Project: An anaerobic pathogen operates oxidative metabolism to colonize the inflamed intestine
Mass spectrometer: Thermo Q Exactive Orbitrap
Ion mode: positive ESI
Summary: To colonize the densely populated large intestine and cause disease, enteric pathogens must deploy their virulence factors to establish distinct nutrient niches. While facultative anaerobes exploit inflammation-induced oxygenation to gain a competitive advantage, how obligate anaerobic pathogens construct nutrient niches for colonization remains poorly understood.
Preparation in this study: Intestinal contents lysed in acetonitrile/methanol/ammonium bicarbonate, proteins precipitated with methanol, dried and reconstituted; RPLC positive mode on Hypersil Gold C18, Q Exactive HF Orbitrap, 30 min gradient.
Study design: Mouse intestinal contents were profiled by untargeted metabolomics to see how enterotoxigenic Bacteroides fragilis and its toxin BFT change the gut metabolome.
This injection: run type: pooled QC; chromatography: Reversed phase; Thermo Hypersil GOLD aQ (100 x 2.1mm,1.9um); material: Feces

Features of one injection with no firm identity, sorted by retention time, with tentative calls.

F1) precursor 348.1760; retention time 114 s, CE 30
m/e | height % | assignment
70.0288 | 20 | C3H4NO+
72.0808 | 100 | C4H10N+
86.0968 | 32 | C5H12N+
102.0550 | 20 | C4H8NO2+
128.0704 | 18 | C6H10NO2+
201.1235 | 47 | C9H17N2O3+
221.0911 | 13 | 
229.1184 | 80 | C10H17N2O4+
230.0775 | 24 | C8H12N3O5+
231.0772 | 32 | C12H11N2O3+
243.1339 | 14 | C11H19N2O4+
285.1270 | 22 | 
313.1219 | 19 | 
330.1675 | 18 | 
Interpretation: Ion formula probably C14H26N3O7+. Estimated probability 0.71. The spectrum may be mixed.

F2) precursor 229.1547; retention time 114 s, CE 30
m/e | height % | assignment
58.0654 | 1 | C3H8N+
60.0810 | 2 | C3H10N+ protonated trimethylamine
70.0651 | 4 | C4H8N+ pyrrolinium (proline/pyrrolidine immonium)
114.0549 | 1 | C5H8NO2+
124.0754 | 1 | C7H10NO+
142.0863 | 9 | C7H12NO2+ (loss of C4H9NO)
170.0809 | 1 | C8H12NO3+ (loss of C3H9N)
229.1547 | 100 | C11H21N2O3+ precursor
Interpretation: Likely Tmap, CC(C(=O)N1CCCC1C(=O)[O-])[N+](C)(C)C (C11H21N2O3, [M]+). Likely class: Carboxylic acids and derivatives. Estimated probability 0.71.
Structure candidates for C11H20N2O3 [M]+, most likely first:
  Tmap, CC(C(=O)N1CCCC1C(=O)[O-])[N+](C)(C)C: 0.71
  not listed: 0.29

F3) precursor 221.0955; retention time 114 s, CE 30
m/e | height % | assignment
56.0498 | 8 | C3H6N+
61.0110 | 2 | 
70.0652 | 3 | 
72.0807 | 2 | 
84.0813 | 3 | 
102.0550 | 2 | 
104.0530 | 18 | C4H10NS+
127.0867 | 13 | C6H11N2O+ (loss of C2H6O2S)
130.0503 | 4 | 
133.0319 | 18 | C5H9O2S+ (loss of C3H8N2O)
150.0585 | 100 | C5H12NO2S+ (loss of C3H5NO)
173.0924 | 8 | C7H13N2O3+ (loss of CH4S)
175.0900 | 8 | C7H15N2OS+ (loss of CH2O2)
221.0954 | 16 | C8H17N2O3S+ precursor
Interpretation: Likely Alanyl-methionine, CSCCC(NC(=O)C(C)N)C(=O)O or a close isomer (C8H16N2O3S, [M+H]+). Estimated probability 0.73.
Structure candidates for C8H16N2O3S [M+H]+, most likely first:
  Alanyl-methionine, CSCCC(NC(=O)C(C)N)C(=O)O: 0.73
  not listed: 0.27

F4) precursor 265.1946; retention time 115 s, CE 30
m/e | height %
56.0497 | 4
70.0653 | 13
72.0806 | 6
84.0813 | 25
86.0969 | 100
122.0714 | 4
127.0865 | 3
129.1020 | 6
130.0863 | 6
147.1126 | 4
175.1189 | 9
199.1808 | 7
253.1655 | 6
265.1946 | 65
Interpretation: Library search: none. Tentative formulas, best first: C12H29N2O2S+, score 0.37. Low-mass fragments fit 86.0969 C5H12N+, 72.0806 C4H10N+. Commonly read as 86.0969 (leucine or isoleucine immonium), though other structures fit.

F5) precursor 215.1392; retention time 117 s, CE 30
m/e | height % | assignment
70.0652 | 100 | C4H8N+
169.1337 | 3 | 
215.1391 | 48 | C10H19N2O3+ precursor
Interpretation: Tentatively H-Pro-Val-OH, CC(C)C(NC(=O)C1CCCN1)C(=O)O or a related isomer (C10H18N2O3, [M+H]+). Estimated probability 0.64.
Structure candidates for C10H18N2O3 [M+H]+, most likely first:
  H-Pro-Val-OH, CC(C)C(NC(=O)C1CCCN1)C(=O)O: 0.64
  not listed: 0.36

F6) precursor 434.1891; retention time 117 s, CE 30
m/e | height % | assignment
70.0652 | 2 | C4H8N+
72.0808 | 6 | C4H10N+
127.0867 | 5 | C6H11N2O+
169.0973 | 13 | C8H13N2O2+
201.0693 | 9 | 
235.0572 | 2 | 
240.1703 | 2 | C12H22N3O2+
257.1971 | 2 | C12H25N4O2+
272.1433 | 2 | C12H22N3O2S+
306.1303 | 3 | C12H24N3O2S2+
323.1573 | 5 | C12H27N4O2S2+
392.1786 | 3 | C15H30N5O3S2+ (loss of C2H2O)
416.1785 | 3 | C17H30N5O3S2+ (loss of H2O)
434.1892 | 100 | C17H32N5O4S2+ precursor
Interpretation: C17H32N5O4S2+; most likely C17H31N5O4S2 as [M+H]+. No structure assigned. Estimated probability 0.87.

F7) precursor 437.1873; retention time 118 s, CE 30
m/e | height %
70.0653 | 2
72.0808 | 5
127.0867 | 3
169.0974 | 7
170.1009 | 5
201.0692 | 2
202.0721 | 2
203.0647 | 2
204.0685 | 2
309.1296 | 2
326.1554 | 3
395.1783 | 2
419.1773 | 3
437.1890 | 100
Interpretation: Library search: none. No formula scored well. Precursor loses H2O to 419.1773. Low-mass fragments fit 169.0974 C8H13N2O2+, 127.0867 C6H11N2O+, 72.0808 C4H10N+, 70.0653 C4H8N+. Commonly read as 70.0653 (proline immonium), though other structures fit.

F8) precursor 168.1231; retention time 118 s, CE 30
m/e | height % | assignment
89.0601 | 100 | C4H9O2+ (*CCOCCO)
107.0700 | 4 | C4H11O3+ (*OCCOCCO)
133.0861 | 12 | C6H13O3+ (loss of H2O + NH3)
140.0342 | 4 | 
145.0099 | 2 | 
150.0553 | 2 | 
151.0967 | 60 | C6H15O4+ (loss of NH3)
Interpretation: Likely Triethylene glycol, OCCOCCOCCO (C6H14O4, [M+NH4]+). Estimated probability 0.81.
Structure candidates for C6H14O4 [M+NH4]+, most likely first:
  Triethylene glycol, OCCOCCOCCO: 0.81
  not listed: 0.19

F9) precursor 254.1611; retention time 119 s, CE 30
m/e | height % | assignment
167.1180 | 3 | C9H15N2O+ (loss of C2H5N3O)
194.1291 | 6 | C10H16N3O+ (loss of CH4N2O)
195.1129 | 59 | C10H15N2O2+ (loss of CH5N3)
237.1347 | 3 | C11H17N4O2+ (loss of NH3)
254.1612 | 100 | C11H20N5O2+ precursor
Interpretation: Tentatively Verpacamide A, NC(N)=NCCCC1NC(=O)C2CCCN2C1=O or a related isomer (C11H19N5O2, [M+H]+). Estimated probability 0.60.
Structure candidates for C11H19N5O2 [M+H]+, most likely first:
  Verpacamide A, NC(N)=NCCCC1NC(=O)C2CCCN2C1=O: 0.60
  not listed: 0.40

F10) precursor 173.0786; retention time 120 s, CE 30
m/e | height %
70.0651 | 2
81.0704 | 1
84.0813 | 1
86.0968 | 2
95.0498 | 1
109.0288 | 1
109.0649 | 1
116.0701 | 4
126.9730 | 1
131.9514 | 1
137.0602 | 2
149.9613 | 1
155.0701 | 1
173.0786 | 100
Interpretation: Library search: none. No formula scored well. Low-mass fragments fit 70.0651 C4H8N+. Commonly read as 70.0651 (proline immonium), though other structures fit.

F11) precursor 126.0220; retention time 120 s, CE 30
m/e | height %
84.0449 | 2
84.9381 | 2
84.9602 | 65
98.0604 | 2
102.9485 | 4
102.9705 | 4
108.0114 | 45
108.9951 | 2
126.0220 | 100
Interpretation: Ion formula C2H8NO3S+; adduct and structure open.

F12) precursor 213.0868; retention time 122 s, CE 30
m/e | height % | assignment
70.0652 | 8 | C4H8N+
84.0815 | 2 | 
125.0710 | 57 | C6H9N2O+ (loss of C3H4O3)
153.0659 | 20 | C7H9N2O2+ (loss of C2H4O2)
154.0866 | 2 | 
195.0765 | 100 | C9H11N2O3+ (loss of H2O)
213.0869 | 31 | C9H13N2O4+ precursor
Interpretation: Tentatively O=C(O)CC1NC(=O)C2CCCN2C1=O or a related isomer (C9H12N2O4, [M+H]+). Estimated probability 0.57.
Structure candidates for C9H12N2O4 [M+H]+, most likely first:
  O=C(O)CC1NC(=O)C2CCCN2C1=O: 0.57
  not listed: 0.43

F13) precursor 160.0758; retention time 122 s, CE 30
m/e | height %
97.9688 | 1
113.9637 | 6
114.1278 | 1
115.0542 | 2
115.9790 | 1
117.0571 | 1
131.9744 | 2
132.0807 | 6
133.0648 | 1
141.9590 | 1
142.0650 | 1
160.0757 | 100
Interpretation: Ion formula C10H10NO+; adduct and structure open.

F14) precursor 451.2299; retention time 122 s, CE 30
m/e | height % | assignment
60.0559 | 6 | 
70.0652 | 9 | C4H8N+
102.0551 | 3 | C4H8NO2+
112.0871 | 2 | C5H10N3+
115.0866 | 3 | C5H11N2O+
116.0706 | 7 | C5H10NO2+
120.0808 | 25 | C8H10N+
154.0614 | 2 | C6H8N3O2+
158.0925 | 5 | C6H12N3O2+
175.1192 | 23 | C6H15N4O2+
249.1232 | 8 | C13H17N2O3+
269.1243 | 3 | C11H17N4O4+
416.1929 | 2 | C20H26N5O5+ (loss of H2O + NH3)
451.2301 | 100 | C20H31N6O6+ precursor
Interpretation: Tentatively Phe-Glu-Arg, NC(N)=NCCCC(NC(=O)C(CCC(=O)O)NC(=O)C(N)Cc1ccccc1)C(=O)O or a related isomer (C20H30N6O6, [M+H]+). Likely class: Polypeptides. Estimated probability 0.52.

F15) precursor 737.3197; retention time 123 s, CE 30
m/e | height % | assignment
84.0450 | 8 | C4H6NO+
126.0551 | 13 | C6H8NO2+
128.0706 | 36 | C6H10NO2+
138.0549 | 18 | C7H8NO2+
173.0922 | 71 | C7H13N2O3+
199.1079 | 13 | C9H15N2O3+
239.1026 | 18 | C11H15N2O4+
262.1396 | 20 | C10H20N3O5+
302.1348 | 34 | C12H20N3O6+
391.1827 | 24 | C15H27N4O8+
445.1933 | 12 | 
534.2409 | 100 | C21H36N5O11+
719.3118 | 26 | C29H47N6O15+ (loss of H2O)
737.3240 | 7 | C29H49N6O16+ precursor
Interpretation: Tentatively CC(=O)NC1C(O)OC(CO)C(O)C1OC(C)C(=O)NC(C)C(=O)NC(CCC(=O)NC(CCCC(N)C(=O)O)C(=O)NC(C)C(=O)O)C(=O)O or a related isomer (C29H48N6O16, [M+H]+). Estimated probability 0.55.
Structure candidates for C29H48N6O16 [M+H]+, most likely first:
  CC(=O)NC1C(O)OC(CO)C(O)C1OC(C)C(=O)NC(C)C(=O)NC(CCC(=O)NC(CCCC(N)C(=O)O)C(=O)NC(C)C(=O)O)C(=O)O: 0.55
  CC(=O)NC1C(O)OC(CO)C(O)C1OC(C)C(=O)NC(C)C(=O)NC(CCC(=O)O)C(=O)NC(CCCC(N)C(=O)O)C(=O)NC(C)C(=O)O: 0.07
  not listed: 0.38

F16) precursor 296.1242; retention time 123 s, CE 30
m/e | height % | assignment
85.0401 | 56 | C3H5N2O+
87.0557 | 50 | C3H7N2O+
136.0759 | 90 | C8H10NO+
165.0548 | 48 | C9H9O3+
182.0813 | 43 | C9H12NO3+
193.0974 | 68 | C10H13N2O2+
216.0657 | 73 | C12H10NO3+ (loss of CH8N2O2)
221.0924 | 20 | C11H13N2O3+ (loss of C2H5NO2)
237.0869 | 64 | C11H13N2O4+ (loss of C2H5NO)
250.1192 | 31 | C12H16N3O3+ (loss of CH2O2)
261.0871 | 21 | C13H13N2O4+ (loss of H2O + NH3)
262.0712 | 100 | 
279.0975 | 79 | C13H15N2O5+ (loss of NH3)
296.1223 | 27 | C13H18N3O5+ precursor
Interpretation: Ion formula C13H18N3O5+; adduct and structure open. Likely class: Carboxylic acids and derivatives. Estimated probability 1.00.

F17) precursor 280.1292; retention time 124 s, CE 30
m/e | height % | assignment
70.0653 | 2 | 
72.0808 | 3 | 
84.0813 | 5 | C5H10N+
86.0971 | 2 | 
87.0557 | 3 | 
120.0808 | 100 | C8H10N+
133.0608 | 32 | C4H9N2O3+
202.0173 | 2 | 
262.0944 | 4 | 
263.1028 | 20 | C13H15N2O4+ (loss of NH3)
280.1292 | 20 | C13H18N3O4+ precursor
Interpretation: Likely Phe-Asn, NC(=O)CC(NC(=O)C(N)Cc1ccccc1)C(=O)O or a close isomer (C13H17N3O4, [M+H]+). Estimated probability 0.70.
Structure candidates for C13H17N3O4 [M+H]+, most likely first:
  Phe-Asn, NC(=O)CC(NC(=O)C(N)Cc1ccccc1)C(=O)O: 0.70
  not listed: 0.30

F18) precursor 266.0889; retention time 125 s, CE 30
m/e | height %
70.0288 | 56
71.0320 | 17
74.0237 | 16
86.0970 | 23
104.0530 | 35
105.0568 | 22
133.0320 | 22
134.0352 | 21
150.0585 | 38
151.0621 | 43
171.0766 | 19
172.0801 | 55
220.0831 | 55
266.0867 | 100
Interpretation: Likely CSCCC(NC(=O)CC(N)C(=O)O)C(=O)O (C9H16N2O5S, [M+H]+). The selected precursor is its M+1 isotope peak. Estimated probability 0.73.

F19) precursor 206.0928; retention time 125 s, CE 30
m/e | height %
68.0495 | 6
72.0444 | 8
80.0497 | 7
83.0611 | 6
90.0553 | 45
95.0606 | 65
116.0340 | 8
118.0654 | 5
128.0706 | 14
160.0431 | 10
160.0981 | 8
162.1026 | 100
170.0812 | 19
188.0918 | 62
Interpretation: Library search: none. No formula scored well. Precursor loses CO2 to 162.1026. Low-mass fragments fit 162.1026 C9H12N3+, 128.0706 C6H10NO2+, 118.0654 C8H8N+, 95.0606 C5H7N2+, 90.0553 C3H8NO2+, 80.0497 C5H6N+, 72.0444 C3H6NO+, 68.0495 C4H6N+. The spectrum may be mixed.

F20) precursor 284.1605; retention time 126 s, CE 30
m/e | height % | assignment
70.0652 | 100 | C4H8N+
84.0813 | 4 | 
110.0713 | 2 | 
116.0706 | 71 | C5H10NO2+
140.0818 | 7 | C6H10N3O+
141.1023 | 62 | C7H13N2O+
168.0510 | 2 | 
169.0973 | 91 | C8H13N2O2+
187.1078 | 27 | C8H15N2O3+ (loss of C5H7NO)
248.1021 | 4 | 
266.1391 | 4 | 
284.1601 | 40 | C13H22N3O4+ precursor
Interpretation: Likely Pro-Ala-Pro, CC(NC(=O)C1CCCN1)C(=O)N1CCCC1C(=O)O or a close isomer (C13H21N3O4, [M+H]+). Estimated probability 0.73.
Structure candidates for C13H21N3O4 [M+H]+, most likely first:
  Pro-Ala-Pro, CC(NC(=O)C1CCCN1)C(=O)N1CCCC1C(=O)O: 0.73
  Ala-Pro-Pro, CC(N)C(=O)N1CCCC1C(=O)N1CCCC1C(=O)O: 0.04
  not listed: 0.23

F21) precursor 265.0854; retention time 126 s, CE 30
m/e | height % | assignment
56.0498 | 18 | C3H6N+
70.0288 | 61 | C3H4NO+
74.0237 | 20 | C2H4NO2+
84.0813 | 7 | C5H10N+
104.0530 | 58 | C4H10NS+
133.0318 | 38 | C5H9O2S+ (*C(CCSC)C(=O)O)
144.0658 | 6 | C6H10NO3+
150.0584 | 80 | C5H12NO2S+ (*NC(CCSC)C(=O)O)
154.0501 | 11 | C7H8NO3+
171.0765 | 74 | C7H11N2O3+ (loss of C2H6O2S)
217.0820 | 11 | C8H13N2O5+ (loss of CH4S)
219.0799 | 68 | C8H15N2O3S+ (loss of CH2O2)
247.0743 | 8 | C9H15N2O4S+ (loss of H2O)
265.0857 | 100 | C9H17N2O5S+ precursor
Interpretation: Likely CSCCC(NC(=O)CC(N)C(=O)O)C(=O)O (C9H16N2O5S, [M+H]+). Estimated probability 0.79.
Structure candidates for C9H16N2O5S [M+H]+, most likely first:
  CSCCC(NC(=O)CC(N)C(=O)O)C(=O)O: 0.79
  not listed: 0.21

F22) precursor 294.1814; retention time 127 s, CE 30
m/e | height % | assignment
60.0446 | 5 | C2H6NO+
84.0812 | 26 | C5H10N+
85.0655 | 3 | C5H9O+
86.0970 | 3 | C5H12N+
88.0398 | 5 | C3H6NO2+
123.0917 | 9 | C7H11N2+
126.0914 | 8 | C7H12NO+
130.0864 | 19 | C6H12NO2+
144.1021 | 5 | C7H14NO2+
172.0969 | 3 | C8H14NO3+
258.1341 | 3 | 
276.1440 | 9 | 
277.1911 | 2 | 
294.1819 | 100 | C15H24N3O3+ precursor
Interpretation: Ion formula probably C15H24N3O3+. Estimated probability 0.56.

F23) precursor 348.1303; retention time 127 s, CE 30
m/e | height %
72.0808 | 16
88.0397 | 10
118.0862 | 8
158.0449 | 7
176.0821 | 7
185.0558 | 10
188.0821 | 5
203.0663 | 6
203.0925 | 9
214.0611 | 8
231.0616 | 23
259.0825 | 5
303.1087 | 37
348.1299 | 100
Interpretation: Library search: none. No formula scored well. Precursor loses CH3NO to 303.1087. Low-mass fragments fit 158.0449 C6H8NO4+, 118.0862 C5H12NO2+, 88.0397 C3H6NO2+, 72.0808 C4H10N+.

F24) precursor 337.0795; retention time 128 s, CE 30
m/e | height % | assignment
81.0340 | 100 | C5H5O+
Interpretation: C11H18N2O8P+; most likely C11H17N2O8P as [M+H]+. No structure assigned. Estimated probability 0.97.
Structure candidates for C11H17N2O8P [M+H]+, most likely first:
  COP(=O)(O)OCC1OC(n2cc(C)c(=O)[nH]c2=O)CC1O: 0.10
  COC1CC(n2cc(C)c(=O)[nH]c2=O)OC1COP(=O)(O)O: 0.10
  Cc1cn(C2CC(O)C(COCP(=O)(O)O)O2)c(=O)[nH]c1=O: 0.03
  not listed: 0.77

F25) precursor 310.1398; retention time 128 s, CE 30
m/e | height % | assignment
70.0652 | 46 | C4H8N+
83.0609 | 31 | C4H7N2+
84.0449 | 25 | C4H6NO+
84.0814 | 10 | C5H10N+
86.0970 | 11 | C5H12N+
116.0706 | 13 | C5H10NO2+
136.0759 | 35 | C8H10NO+
165.0551 | 17 | C9H9O3+
182.0813 | 27 | C9H12NO3+
213.1236 | 57 | C10H17N2O3+ (loss of C4H3NO2)
247.1077 | 30 | C13H15N2O3+ (loss of CH5NO2)
292.1293 | 100 | C14H18N3O4+ (loss of H2O)
293.1134 | 59 | C14H17N2O5+ (loss of NH3)
310.1398 | 13 | C14H20N3O5+ precursor
Interpretation: Tentatively Gln-Tyr, NC(=O)CCC(N)C(=O)NC(Cc1ccc(O)cc1)C(=O)O or a related isomer (C14H19N3O5, [M+H]+). Estimated probability 0.69.
Structure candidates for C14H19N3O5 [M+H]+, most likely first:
  Gln-Tyr, NC(=O)CCC(N)C(=O)NC(Cc1ccc(O)cc1)C(=O)O: 0.69
  not listed: 0.31

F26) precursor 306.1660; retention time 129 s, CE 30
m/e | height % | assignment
60.0446 | 17 | C2H6NO+
70.0653 | 8 | C4H8N+
72.0807 | 11 | C4H10N+
74.0600 | 8 | C3H8NO+
84.0814 | 12 | C5H10N+
86.0969 | 50 | C5H12N+
87.0557 | 8 | C3H7N2O+
116.0706 | 33 | C5H10NO2+
143.0817 | 16 | C6H11N2O2+
161.0920 | 24 | C6H13N2O3+
173.1287 | 100 | C8H17N2O2+
189.0871 | 48 | C7H13N2O4+
201.1234 | 48 | C9H17N2O3+
288.1561 | 24 | C12H22N3O5+ (loss of H2O)
Interpretation: C12H24N3O6+; most likely C12H23N3O6 as [M+H]+. No structure assigned. Likely class: Polypeptides. Estimated probability 0.95.
Structure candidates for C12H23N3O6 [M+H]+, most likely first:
  Ser-Leu-Ser, CC(C)CC(NC(=O)C(N)CO)C(=O)NC(CO)C(=O)O: 0.16
  Ser-Ile-Ser, CCC(C)C(NC(=O)C(N)CO)C(=O)NC(CO)C(=O)O: 0.04
  not listed: 0.80

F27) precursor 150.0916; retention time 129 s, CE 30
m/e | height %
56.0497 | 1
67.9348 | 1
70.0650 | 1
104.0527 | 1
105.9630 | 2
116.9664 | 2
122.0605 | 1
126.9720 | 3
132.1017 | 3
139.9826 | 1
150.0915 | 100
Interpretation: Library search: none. No formula scored well. Precursor loses C2H4 to 122.0605. Low-mass fragments fit 122.0605 C7H8NO+, 70.0650 C4H8N+, 56.0497 C3H6N+. Commonly read as 70.0650 (proline immonium), though other structures fit.

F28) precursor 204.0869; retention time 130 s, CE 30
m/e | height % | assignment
57.0337 | 6 | C3H5O+
84.0449 | 28 | C4H6NO+
86.0605 | 5 | C4H8NO+
86.0969 | 30 | C5H12N+
87.1001 | 27 | 
102.0551 | 20 | C4H8NO2+
112.1120 | 9 | 
130.0500 | 100 | C5H8NO3+ (loss of C3H6O2)
140.0709 | 7 | C7H10NO2+ (loss of CH2O2 + H2O)
144.0656 | 13 | C6H10NO3+ (loss of C2H4O2)
148.0605 | 34 | C5H10NO4+ (loss of C3H4O)
158.0817 | 5 | C7H12NO3+ (loss of CH2O2)
158.1177 | 43 | 
186.0759 | 7 | C8H12NO4+ (loss of H2O)
Interpretation: Tentatively 2-(propanoylamino)pentanedioic acid, CCC(=O)NC(CCC(=O)O)C(=O)O or a related isomer (C8H13NO5, [M+H]+). Likely class: Carboxylic acids and derivatives. Estimated probability 0.59.
Structure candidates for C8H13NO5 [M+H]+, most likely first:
  2-(propanoylamino)pentanedioic acid, CCC(=O)NC(CCC(=O)O)C(=O)O: 0.42
  not listed: 0.58

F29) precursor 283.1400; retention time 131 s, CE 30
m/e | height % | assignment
70.0652 | 13 | C4H8N+
112.0869 | 4 | C5H10N3+
134.0965 | 3 | 
151.0616 | 100 | C6H7N4O+
162.0913 | 2 | 
265.1296 | 12 | C12H17N4O3+ (loss of H2O)
283.1402 | 24 | C12H19N4O4+ precursor
Interpretation: C12H19N4O4+; most likely C12H18N4O4 as [M+H]+. No structure assigned. Estimated probability 0.71. The spectrum may be mixed.
